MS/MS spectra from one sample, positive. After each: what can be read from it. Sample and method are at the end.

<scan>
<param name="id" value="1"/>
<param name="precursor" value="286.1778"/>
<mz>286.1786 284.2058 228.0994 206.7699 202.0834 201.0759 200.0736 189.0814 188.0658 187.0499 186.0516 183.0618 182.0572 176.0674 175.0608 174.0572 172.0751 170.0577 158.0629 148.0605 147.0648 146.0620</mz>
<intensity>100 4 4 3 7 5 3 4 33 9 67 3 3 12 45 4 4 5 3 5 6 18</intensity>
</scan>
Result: Probably not a sample metabolite as such: calcium adduct ion, CaC15H29NNa+. (p = 0.79). RT = 6.9 min

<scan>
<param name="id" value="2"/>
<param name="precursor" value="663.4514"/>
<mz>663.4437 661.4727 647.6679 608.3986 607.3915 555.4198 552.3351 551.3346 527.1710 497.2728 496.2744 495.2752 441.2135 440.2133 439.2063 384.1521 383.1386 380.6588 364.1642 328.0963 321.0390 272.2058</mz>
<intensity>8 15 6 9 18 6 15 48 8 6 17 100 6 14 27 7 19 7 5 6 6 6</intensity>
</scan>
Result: The ion is C42H64O4P+. Likely class: Organic phosphoric acids and derivatives. A better scan would help confirm this. (p = 0.93). RT = 7.0 min.
Fragment ions: 607.3915 C38H56O4P+ (C4H8 lost) | 551.3346 C34H48O4P+ | 439.2063 C26H32O4P+ | 383.1386 C22H24O4P+

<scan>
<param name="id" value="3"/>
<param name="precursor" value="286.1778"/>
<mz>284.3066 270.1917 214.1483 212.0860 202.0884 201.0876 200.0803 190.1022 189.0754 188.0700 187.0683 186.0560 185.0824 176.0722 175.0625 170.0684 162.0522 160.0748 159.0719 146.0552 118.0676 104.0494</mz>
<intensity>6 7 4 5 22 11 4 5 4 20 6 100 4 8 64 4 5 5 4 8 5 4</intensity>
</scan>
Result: C18H24NO2+; most likely C18H23NO2 as [M+H]+. No structure assigned. Likely class: Quinolines and derivatives. (p = 0.90). RT = 7.1 min.
Fragment ions: 202.0884 C12H12NO2+ (C6H12 lost) | 188.0700 C11H10NO2+ (C7H14 lost) | 186.0560 C11H8NO2+ | 176.0722 C10H10NO2+ | 160.0748 C10H10NO+
Structure candidates for C18H23NO2 [M+H]+, most likely first: 1-hydroxy-2-(non-1-en-1-yl)quinolin-4-one, CCCCCCCC=Cc1cc(=O)c2ccccc2n1O: 0.30 | CCCCCCCC=Cc1[nH]c2ccccc2c(=O)c1O (in silico): 0.07 | something else: 0.63

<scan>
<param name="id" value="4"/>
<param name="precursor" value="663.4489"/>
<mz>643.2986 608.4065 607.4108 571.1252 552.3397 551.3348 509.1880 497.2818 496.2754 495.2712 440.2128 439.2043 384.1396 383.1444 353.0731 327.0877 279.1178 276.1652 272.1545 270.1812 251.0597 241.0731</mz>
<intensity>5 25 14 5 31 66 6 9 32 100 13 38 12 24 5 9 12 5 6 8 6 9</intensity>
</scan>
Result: [M+H]+ of C42H63O4P; a weak lead is Tris(2,4-di-tert-butylphenyl)phosphate, CC(C)(C)c1ccc(OP(=O)(Oc2ccc(C(C)(C)C)cc2C(C)(C)C)Oc2ccc(C(C)(C)C)cc2C(C)(C)C)c(C(C)(C)C)c1 or something close to it. A better scan would help confirm this. (p = 0.54). RT = 7.1 min.
Fragment ions: 551.3348 C34H48O4P+ | 497.2818 C30H42O4P+ | 495.2712 C30H40O4P+ | 439.2043 C26H32O4P+ | 383.1444 C22H24O4P+ | 279.1178 C22H15+
Structure candidates for C42H63O4P [M+H]+, most likely first: Tris(2,4-di-tert-butylphenyl)phosphate, CC(C)(C)c1ccc(OP(=O)(Oc2ccc(C(C)(C)C)cc2C(C)(C)C)Oc2ccc(C(C)(C)C)cc2C(C)(C)C)c(C(C)(C)C)c1: 0.42 | tris(2,6-ditert-butylphenyl) phosphate, CC(C)(C)c1cccc(C(C)(C)C)c1OP(=O)(Oc1c(C(C)(C)C)cccc1C(C)(C)C)Oc1c(C(C)(C)C)cccc1C(C)(C)C: 0.04 | something else: 0.54

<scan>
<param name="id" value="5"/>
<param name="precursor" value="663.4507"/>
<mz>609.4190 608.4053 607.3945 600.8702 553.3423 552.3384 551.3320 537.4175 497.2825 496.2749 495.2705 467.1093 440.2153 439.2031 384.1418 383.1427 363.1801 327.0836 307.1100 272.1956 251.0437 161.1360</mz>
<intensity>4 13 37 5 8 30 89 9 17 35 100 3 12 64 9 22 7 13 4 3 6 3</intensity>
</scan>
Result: Likely Tris(2,4-di-tert-butylphenyl)phosphate, CC(C)(C)c1ccc(OP(=O)(Oc2ccc(C(C)(C)C)cc2C(C)(C)C)Oc2ccc(C(C)(C)C)cc2C(C)(C)C)c(C(C)(C)C)c1 (C42H63O4P, [M+H]+). (p = 0.81). RT = 7.1 min.
Fragment ions: 607.3945 C38H56O4P+ (C4H8 lost) | 551.3320 C34H48O4P+ | 497.2825 C30H42O4P+ | 495.2705 C30H40O4P+ | 439.2031 C26H32O4P+ | 383.1427 C22H24O4P+
Structure candidates for C42H63O4P [M+H]+, most likely first: Tris(2,4-di-tert-butylphenyl)phosphate, CC(C)(C)c1ccc(OP(=O)(Oc2ccc(C(C)(C)C)cc2C(C)(C)C)Oc2ccc(C(C)(C)C)cc2C(C)(C)C)c(C(C)(C)C)c1: 0.81 | something else: 0.19

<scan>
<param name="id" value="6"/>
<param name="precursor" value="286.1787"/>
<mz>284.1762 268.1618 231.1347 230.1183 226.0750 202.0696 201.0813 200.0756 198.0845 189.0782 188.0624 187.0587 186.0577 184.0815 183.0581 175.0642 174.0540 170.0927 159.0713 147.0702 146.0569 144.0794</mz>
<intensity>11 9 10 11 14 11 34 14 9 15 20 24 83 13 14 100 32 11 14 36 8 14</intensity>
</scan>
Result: C18H24NO2+; most likely C18H23NO2 as [M+H]+. No structure assigned. RT = 7.1 min

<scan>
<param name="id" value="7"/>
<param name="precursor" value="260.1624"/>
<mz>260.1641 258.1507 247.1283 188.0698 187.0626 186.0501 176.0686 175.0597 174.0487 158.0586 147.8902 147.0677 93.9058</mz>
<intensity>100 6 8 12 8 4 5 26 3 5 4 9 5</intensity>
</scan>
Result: [M+H]+ of C16H21NO2; best candidate, uncertain: 2-heptyl-3-hydroxy-4(1H)-Quinolone, CCCCCCCc1nc2ccccc2c(O)c1O. RT = 7.1 min

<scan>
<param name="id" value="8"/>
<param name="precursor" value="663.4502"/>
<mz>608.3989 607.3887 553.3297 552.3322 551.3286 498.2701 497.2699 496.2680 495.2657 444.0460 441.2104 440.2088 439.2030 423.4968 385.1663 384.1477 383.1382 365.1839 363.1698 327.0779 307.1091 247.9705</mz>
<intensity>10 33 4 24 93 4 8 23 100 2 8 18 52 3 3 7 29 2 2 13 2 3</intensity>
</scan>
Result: Likely Tris(2,4-di-tert-butylphenyl)phosphate, CC(C)(C)c1ccc(OP(=O)(Oc2ccc(C(C)(C)C)cc2C(C)(C)C)Oc2ccc(C(C)(C)C)cc2C(C)(C)C)c(C(C)(C)C)c1 (C42H63O4P, [M+H]+). (p = 0.84). RT = 7.2 min.
Fragment ions: 607.3887 C38H56O4P+ (C4H8 lost) | 551.3286 C34H48O4P+ | 495.2657 C30H40O4P+ | 439.2030 C26H32O4P+ | 383.1382 C22H24O4P+
Structure candidates for C42H63O4P [M+H]+, most likely first: Tris(2,4-di-tert-butylphenyl)phosphate, CC(C)(C)c1ccc(OP(=O)(Oc2ccc(C(C)(C)C)cc2C(C)(C)C)Oc2ccc(C(C)(C)C)cc2C(C)(C)C)c(C(C)(C)C)c1: 0.84 | something else: 0.16

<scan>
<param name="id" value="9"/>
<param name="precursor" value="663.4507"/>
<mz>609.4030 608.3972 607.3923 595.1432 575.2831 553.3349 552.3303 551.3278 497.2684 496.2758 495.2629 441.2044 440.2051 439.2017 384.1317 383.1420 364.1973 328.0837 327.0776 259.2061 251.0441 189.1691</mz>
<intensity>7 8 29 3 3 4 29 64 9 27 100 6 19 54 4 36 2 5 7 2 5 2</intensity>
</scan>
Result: Likely Tris(2,4-di-tert-butylphenyl)phosphate, CC(C)(C)c1ccc(OP(=O)(Oc2ccc(C(C)(C)C)cc2C(C)(C)C)Oc2ccc(C(C)(C)C)cc2C(C)(C)C)c(C(C)(C)C)c1 (C42H63O4P, [M+H]+). Likely class: Organic phosphoric acids and derivatives. (p = 0.83). RT = 7.3 min.
Fragment ions: 609.4030 C38H58O4P+ (C4H6 lost) | 607.3923 C38H56O4P+ (C4H8 lost) | 551.3278 C34H48O4P+ | 495.2629 C30H40O4P+ | 439.2017 C26H32O4P+ | 383.1420 C22H24O4P+ | 251.0441 C12H12O4P+
Structure candidates for C42H63O4P [M+H]+, most likely first: Tris(2,4-di-tert-butylphenyl)phosphate, CC(C)(C)c1ccc(OP(=O)(Oc2ccc(C(C)(C)C)cc2C(C)(C)C)Oc2ccc(C(C)(C)C)cc2C(C)(C)C)c(C(C)(C)C)c1: 0.83 | something else: 0.17

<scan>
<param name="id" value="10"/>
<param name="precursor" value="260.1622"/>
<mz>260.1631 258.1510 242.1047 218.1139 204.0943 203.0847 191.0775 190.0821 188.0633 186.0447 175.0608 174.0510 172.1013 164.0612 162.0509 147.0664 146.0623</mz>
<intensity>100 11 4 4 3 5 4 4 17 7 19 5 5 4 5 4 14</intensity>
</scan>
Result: Best ion formula, uncertain: C16H22NO2+. RT = 7.3 min

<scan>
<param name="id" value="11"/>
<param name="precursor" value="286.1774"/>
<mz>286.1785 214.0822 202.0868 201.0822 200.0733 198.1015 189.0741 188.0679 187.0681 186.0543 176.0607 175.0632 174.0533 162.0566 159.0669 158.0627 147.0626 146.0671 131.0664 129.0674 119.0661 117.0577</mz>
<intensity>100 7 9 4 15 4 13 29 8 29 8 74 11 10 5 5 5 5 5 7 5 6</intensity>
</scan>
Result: C18H24NO2+; most likely C18H23NO2 as [M+H]+. No structure assigned. (p = 0.90). RT = 7.3 min.
Fragment ions: 286.1785 precursor | 202.0868 C12H12NO2+ (C6H12 lost) | 186.0543 C11H8NO2+ | 174.0533 C10H8NO2+ | 162.0566 C9H8NO2+
Structure candidates for C18H23NO2 [M+H]+, most likely first: 1-hydroxy-2-(non-1-en-1-yl)quinolin-4-one, CCCCCCCC=Cc1cc(=O)c2ccccc2n1O: 0.31 | CCCCCCCC=Cc1[nH]c2ccccc2c(=O)c1O (in silico): 0.12 | something else: 0.57

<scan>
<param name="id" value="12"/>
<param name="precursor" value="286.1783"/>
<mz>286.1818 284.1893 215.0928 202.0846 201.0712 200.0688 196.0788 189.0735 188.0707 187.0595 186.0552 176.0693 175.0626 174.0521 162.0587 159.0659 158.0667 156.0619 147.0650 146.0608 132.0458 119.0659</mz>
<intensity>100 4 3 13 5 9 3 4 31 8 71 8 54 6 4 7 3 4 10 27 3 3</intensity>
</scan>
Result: Probably not a sample metabolite as such: calcium adduct ion, CaC15H29NNa+. (p = 0.79). RT = 7.4 min

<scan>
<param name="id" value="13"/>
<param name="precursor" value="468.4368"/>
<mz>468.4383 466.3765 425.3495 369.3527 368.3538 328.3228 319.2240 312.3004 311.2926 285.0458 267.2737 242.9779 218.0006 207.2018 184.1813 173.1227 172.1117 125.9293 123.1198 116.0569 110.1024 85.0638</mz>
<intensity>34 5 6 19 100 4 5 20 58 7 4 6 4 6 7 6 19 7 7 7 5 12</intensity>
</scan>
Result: Likely CCCCCCCCCCCCCCCCCC(=O)OCCN1C(C)(C)CC(O)CC1(C)C or a close isomer (C29H57NO3, [M+H]+). Likely class: Fatty Acyls. (p = 0.73). RT = 7.6 min.
Fragment ions: 468.4383 precursor | 369.3527 C27H45+ (C2H13NO3 lost) | 368.3538 C23H46NO2+ | 328.3228 C20H42NO2+ | 311.2926 C20H39O2+ | 85.0638 C5H9O+
Structure candidates for C29H57NO3 [M+H]+, most likely first: CCCCCCCCCCCCCCCCCC(=O)OCCN1C(C)(C)CC(O)CC1(C)C: 0.73 | something else: 0.27

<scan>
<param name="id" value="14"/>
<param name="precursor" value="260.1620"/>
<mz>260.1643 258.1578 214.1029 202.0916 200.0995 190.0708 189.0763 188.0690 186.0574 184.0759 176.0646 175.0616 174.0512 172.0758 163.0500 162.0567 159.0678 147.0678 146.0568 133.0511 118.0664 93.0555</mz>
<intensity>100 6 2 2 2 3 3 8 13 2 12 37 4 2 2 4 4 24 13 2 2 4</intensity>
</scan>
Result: C16H22NO2+; most likely C16H21NO2 as [M+H]+. No structure assigned. (p = 0.76). RT = 7.6 min.
Fragment ions: 188.0690 C11H10NO2+ (C5H12 lost) | 172.0758 C11H10NO+ (C5H12O lost) | 162.0567 C9H8NO2+ (C7H14 lost) | 118.0664 C8H8N+
Structure candidates for C16H21NO2 [M+H]+, most likely first: 2-heptyl-3-hydroxy-4(1H)-Quinolone, CCCCCCCc1nc2ccccc2c(O)c1O: 0.17 | something else: 0.83

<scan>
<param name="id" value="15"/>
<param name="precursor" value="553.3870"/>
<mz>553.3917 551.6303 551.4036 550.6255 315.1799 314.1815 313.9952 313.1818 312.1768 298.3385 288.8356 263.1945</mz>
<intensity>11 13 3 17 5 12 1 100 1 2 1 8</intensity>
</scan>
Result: Best ion formula, uncertain: C30H58NaO5S+. (p = 0.71). RT = 7.6 min.
Structure candidates for C30H58O5S [M+Na]+, most likely first: Didodecyl 3,3'-sulphinylbispropionate, CCCCCCCCCCCCOC(=O)CC[S+]([O-])CCC(=O)OCCCCCCCCCCCC: 0.37 | something else: 0.63

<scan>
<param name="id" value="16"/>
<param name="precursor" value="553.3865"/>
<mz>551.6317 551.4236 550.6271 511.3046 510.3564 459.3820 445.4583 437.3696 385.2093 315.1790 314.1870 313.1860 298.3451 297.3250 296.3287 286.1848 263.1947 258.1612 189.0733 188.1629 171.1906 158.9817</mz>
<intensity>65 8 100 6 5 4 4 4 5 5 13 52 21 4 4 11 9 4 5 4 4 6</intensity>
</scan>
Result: Best ion formula, uncertain: C30H58NaO5S+. Much of the strong signal is not assigned to this ion. RT = 7.7 min

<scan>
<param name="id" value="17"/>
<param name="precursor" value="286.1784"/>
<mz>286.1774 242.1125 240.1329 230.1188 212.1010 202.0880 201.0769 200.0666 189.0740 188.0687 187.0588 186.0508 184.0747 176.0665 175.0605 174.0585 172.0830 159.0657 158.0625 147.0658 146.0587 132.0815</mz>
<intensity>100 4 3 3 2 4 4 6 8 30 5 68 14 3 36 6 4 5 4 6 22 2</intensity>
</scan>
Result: C18H24NO2+; most likely C18H23NO2 as [M+H]+. No structure assigned. RT = 7.7 min

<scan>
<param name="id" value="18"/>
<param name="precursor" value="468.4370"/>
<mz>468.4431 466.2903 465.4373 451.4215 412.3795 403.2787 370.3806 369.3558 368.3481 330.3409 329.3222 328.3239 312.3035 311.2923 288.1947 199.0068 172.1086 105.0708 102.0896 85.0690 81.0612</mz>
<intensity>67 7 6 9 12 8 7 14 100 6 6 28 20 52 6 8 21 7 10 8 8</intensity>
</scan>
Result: Likely CCCCCCCCCCCCCCCCCC(=O)OCCN1C(C)(C)CC(O)CC1(C)C or a close isomer (C29H57NO3, [M+H]+). (p = 0.72). RT = 7.8 min.
Fragment ions: 468.4431 precursor | 412.3795 C25H50NO3+ (C4H8 lost) | 369.3558 C27H45+ (C2H13NO3 lost) | 368.3481 C23H46NO2+ | 328.3239 C20H42NO2+ | 311.2923 C20H39O2+ | 105.0708 C8H9+ | 102.0896 C5H12NO+
Structure candidates for C29H57NO3 [M+H]+, most likely first: CCCCCCCCCCCCCCCCCC(=O)OCCN1C(C)(C)CC(O)CC1(C)C: 0.72 | something else: 0.28

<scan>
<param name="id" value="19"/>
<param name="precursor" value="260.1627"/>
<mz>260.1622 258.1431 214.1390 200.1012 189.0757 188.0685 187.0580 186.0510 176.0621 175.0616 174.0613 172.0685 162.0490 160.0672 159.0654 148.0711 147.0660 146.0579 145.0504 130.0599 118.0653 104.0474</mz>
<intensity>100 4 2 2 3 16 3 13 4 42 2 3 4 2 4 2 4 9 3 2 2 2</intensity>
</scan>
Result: C16H22NO2+; most likely C16H21NO2 as [M+H]+. No structure assigned. A better scan would help confirm this. (p = 0.76). RT = 7.9 min.
Fragment ions: 260.1622 precursor | 188.0685 C11H10NO2+ (C5H12 lost) | 118.0653 C8H8N+
Structure candidates for C16H21NO2 [M+H]+, most likely first: 2-heptyl-3-hydroxy-4(1H)-Quinolone, CCCCCCCc1nc2ccccc2c(O)c1O: 0.20 | something else: 0.80

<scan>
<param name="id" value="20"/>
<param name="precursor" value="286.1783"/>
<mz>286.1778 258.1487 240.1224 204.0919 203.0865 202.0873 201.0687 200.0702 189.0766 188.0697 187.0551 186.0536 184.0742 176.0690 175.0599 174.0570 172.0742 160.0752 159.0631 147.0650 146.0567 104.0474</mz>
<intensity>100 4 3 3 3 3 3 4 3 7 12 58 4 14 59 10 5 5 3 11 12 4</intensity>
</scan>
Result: C18H24NO2+; most likely C18H23NO2 as [M+H]+. No structure assigned. RT = 7.9 min

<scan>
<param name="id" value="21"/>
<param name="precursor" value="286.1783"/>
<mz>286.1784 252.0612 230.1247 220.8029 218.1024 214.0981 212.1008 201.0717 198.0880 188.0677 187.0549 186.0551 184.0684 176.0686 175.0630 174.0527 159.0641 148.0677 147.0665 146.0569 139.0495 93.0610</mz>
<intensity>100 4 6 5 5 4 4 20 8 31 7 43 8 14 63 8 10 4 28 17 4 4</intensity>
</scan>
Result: Best ion formula, uncertain: C18H24NO2+. (p = 0.61). RT = 7.9 min.
Fragment ions: 286.1784 precursor | 186.0551 C11H8NO2+
Structure candidates for C18H23NO2 [M+H]+, most likely first: 1-hydroxy-2-(non-1-en-1-yl)quinolin-4-one, CCCCCCCC=Cc1cc(=O)c2ccccc2n1O: 0.12 | 3-(3-cyclohexylpropyl)-4-hydroxy-1H-quinolin-2-one, O=c1[nH]c2ccccc2c(O)c1CCCC1CCCCC1: 0.03 | something else: 0.85

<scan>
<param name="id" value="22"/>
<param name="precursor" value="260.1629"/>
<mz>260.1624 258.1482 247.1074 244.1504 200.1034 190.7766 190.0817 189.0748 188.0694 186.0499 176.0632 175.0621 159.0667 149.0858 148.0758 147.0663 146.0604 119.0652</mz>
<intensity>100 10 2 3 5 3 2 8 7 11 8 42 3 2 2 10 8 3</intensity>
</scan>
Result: C16H22NO2+; most likely C16H21NO2 as [M+H]+. No structure assigned. (p = 0.77). RT = 8.1 min.
Fragment ions: 260.1624 precursor | 188.0694 C11H10NO2+ (C5H12 lost) | 148.0758 C9H10NO+ | 146.0604 C9H8NO+
Structure candidates for C16H21NO2 [M+H]+, most likely first: 2-heptyl-3-hydroxy-4(1H)-Quinolone, CCCCCCCc1nc2ccccc2c(O)c1O: 0.38 | something else: 0.62

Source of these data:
Source: Pseudomonas aeruginosa
Acquired on: microTOF LC
Study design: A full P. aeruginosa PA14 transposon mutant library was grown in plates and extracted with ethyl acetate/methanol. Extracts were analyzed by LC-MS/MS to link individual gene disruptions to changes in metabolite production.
Strain: PA14
Genotype: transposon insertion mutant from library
Extract: ethyl acetate/methanol
Study: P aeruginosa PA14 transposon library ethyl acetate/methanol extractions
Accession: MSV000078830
